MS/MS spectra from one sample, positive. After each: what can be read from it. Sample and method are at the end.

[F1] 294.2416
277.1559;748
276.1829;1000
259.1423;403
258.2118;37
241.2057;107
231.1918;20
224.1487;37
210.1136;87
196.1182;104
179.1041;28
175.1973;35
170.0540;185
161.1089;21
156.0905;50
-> Composition C18H32NO2+; not identified further. A better scan would help confirm this. Some main peaks are unassigned, so the spectrum may be mixed. RT = 12.3 min

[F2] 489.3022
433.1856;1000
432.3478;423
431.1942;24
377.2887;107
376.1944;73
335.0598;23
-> Best ion formula, uncertain: C29H44O4P+. What was isolated is the M+2 isotope of that ion. RT = 13.4 min

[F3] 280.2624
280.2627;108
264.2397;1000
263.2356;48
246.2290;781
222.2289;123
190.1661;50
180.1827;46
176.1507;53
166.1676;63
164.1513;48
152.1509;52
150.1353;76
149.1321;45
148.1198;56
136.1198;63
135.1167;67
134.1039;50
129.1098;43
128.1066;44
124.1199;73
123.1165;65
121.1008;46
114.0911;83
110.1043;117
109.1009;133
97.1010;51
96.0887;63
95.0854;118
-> Composition C18H34NO+; not identified further. A better scan would help confirm this. Some main peaks are unassigned, so the spectrum may be mixed. RT = 12.7 min

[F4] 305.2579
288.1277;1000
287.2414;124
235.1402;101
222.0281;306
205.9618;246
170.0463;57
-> Composition C19H33N2O+; not identified further. A better scan would help confirm this. RT = 11.5 min

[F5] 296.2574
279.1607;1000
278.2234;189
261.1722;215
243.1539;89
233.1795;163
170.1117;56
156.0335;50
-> Best ion formula, uncertain: C18H34NO2+. Some main peaks are unassigned, so the spectrum may be mixed. RT = 13.7 min

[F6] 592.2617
505.2316;172
487.2183;49
407.2552;120
385.2730;272 C25H37O3+
207.9976;1000 C3H8NNaO6P+
120.9659;216
119.0854;24
110.0210;49 C3H5NNaO2+
93.0698;20
-> Likely the lipid LPS 22:6 (C28H44NO9P, [M+Na]+). (p = 0.79). RT = 11.8 min

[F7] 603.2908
361.2701;174
287.2364;1000 C20H31O+
269.2255;644 C20H29+
259.2409;125 C19H31+
245.2271;94 C18H29+
233.0833;91
203.1780;206 C15H23+
199.1460;113
198.8707;74
189.1632;286 C14H21+
185.1327;92 C14H17+
175.1478;151 C13H19+
171.1165;100 C13H15+
161.1322;108 C12H17+
155.0099;772 C3H8O5P+
149.1312;110 C11H17+
145.1016;96 C11H13+
135.1165;297 C10H15+
133.1008;149 C10H13+
123.1166;128 C9H15+
121.1011;256 C9H13+
119.0854;138 C9H11+
109.1008;234 C8H13+
107.0849;94 C8H11+
105.0694;92 C8H9+
98.9839;254 H4O4P+
97.1009;138 C7H13+
95.0855;378 C7H11+
-> Best ion formula, uncertain: C29H48O11P+. (p = 0.69). RT = 12.7 min

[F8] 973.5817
487.2968;57
431.2335;346
375.1709;1000 C21H28O4P+
319.1086;110 C17H20O4P+
-> Best ion formula, uncertain: C58H87O8P2+. (p = 0.83). RT = 13.7 min.
Ranked candidates for C29H43O4P [2M+H]+: CC(C)(C)c1cc2c(c(C(C)(C)C)c1)OP(=O)(O)Oc1c(cc(C(C)(C)C)cc1C(C)(C)C)C2 30%; something else 70%

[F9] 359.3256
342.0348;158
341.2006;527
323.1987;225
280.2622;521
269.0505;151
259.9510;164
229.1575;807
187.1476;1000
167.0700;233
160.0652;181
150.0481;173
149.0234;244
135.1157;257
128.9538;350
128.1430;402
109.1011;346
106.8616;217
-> Low-mass fragments fit 135.1157 C10H15+, 128.1430 C8H18N+, 109.1011 C8H13+. RT = 12.4 min

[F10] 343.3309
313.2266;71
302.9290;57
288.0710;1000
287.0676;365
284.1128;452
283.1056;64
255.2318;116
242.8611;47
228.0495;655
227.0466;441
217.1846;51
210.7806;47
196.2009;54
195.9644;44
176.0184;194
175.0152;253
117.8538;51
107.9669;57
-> Best ion formula, uncertain: C20H43N2O2+. A better scan would help confirm this. Some main peaks are unassigned, so the spectrum may be mixed. RT = 11.7 min

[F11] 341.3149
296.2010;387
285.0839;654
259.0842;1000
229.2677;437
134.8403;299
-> Best ion formula, uncertain: C20H41N2O2+. RT = 13.8 min

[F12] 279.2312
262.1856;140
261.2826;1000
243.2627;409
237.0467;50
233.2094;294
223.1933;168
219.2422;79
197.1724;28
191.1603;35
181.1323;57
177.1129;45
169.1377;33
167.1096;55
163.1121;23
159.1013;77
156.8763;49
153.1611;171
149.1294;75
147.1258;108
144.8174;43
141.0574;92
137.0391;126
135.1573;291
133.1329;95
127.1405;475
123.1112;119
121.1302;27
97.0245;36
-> Composition C18H31O2+; not identified further. A better scan would help confirm this. Some main peaks are unassigned, so the spectrum may be mixed. RT = 12.3 min

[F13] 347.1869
347.1879;1000 C20H28ClN2O+ (precursor)
330.1612;64 C20H25ClNO+ (loss of NH3)
329.1774;219 C20H26ClN2+ (loss of H2O)
320.1770;50 C19H27ClNO+ (loss of HCN)
318.1615;66 C19H25ClNO+ (loss of CH3N)
302.1664;22 C19H25ClN+ (loss of CH3NO)
264.1144;240 C15H19ClNO+ (loss of C5H9N)
263.0935;21 C14H16ClN2O+ (loss of C6H12)
252.1144;44 C14H19ClNO+ (loss of C6H9N)
248.0831;214 C14H15ClNO+ (loss of C6H13N)
247.0991;264 C14H16ClN2+
246.0680;19 C14H13ClNO+
236.1195;24 C14H19ClN+
233.0836;407 C13H14ClN2+
220.0884;34 C13H15ClN+
218.0728;68 C13H13ClN+
217.1696;58 C14H21N2+
210.1848;52 C13H24NO+
208.1689;42 C13H22NO+
206.0728;207 C12H13ClN+
192.1742;81 C13H22N+
184.1114;25 C13H14N+
171.1039;39
152.0259;20 C8H7ClN+
140.1066;41 C8H14NO+
138.9943;76 C7H4ClO+
125.0150;18 C7H6Cl+
100.1119;36 C6H14N+
-> Ion C20H28ClN2O+, likely [M+H]+ of C20H27ClN2O; structure open. (p = 0.86). RT = 11.8 min

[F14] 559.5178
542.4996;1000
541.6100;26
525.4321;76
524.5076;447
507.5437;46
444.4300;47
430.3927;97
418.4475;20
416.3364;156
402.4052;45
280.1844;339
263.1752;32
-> Best ion formula, uncertain: C36H67N2O2+. A better scan would help confirm this. Some main peaks are unassigned, so the spectrum may be mixed. RT = 12.6 min

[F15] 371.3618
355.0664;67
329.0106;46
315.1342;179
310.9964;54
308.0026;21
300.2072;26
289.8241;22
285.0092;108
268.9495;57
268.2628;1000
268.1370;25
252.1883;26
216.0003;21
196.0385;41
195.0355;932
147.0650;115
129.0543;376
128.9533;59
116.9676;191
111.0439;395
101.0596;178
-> Best ion formula, uncertain: C22H47N2O2+. RT = 12.5 min

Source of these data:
Species: Mus musculus
Mass spectrometer: LTQ Orbitrap Velos
This injection: time: 4 days; material: brain cortex; treatment: mock (PBS); extract: MPLEx chloroform/methanol, lipid phase; method: LC-MS/MS lipidomics, positive mode, C18 150 mm; strain: C57BL/6J
Project: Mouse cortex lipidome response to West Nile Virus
Tags: omics, lipidomics, WNV
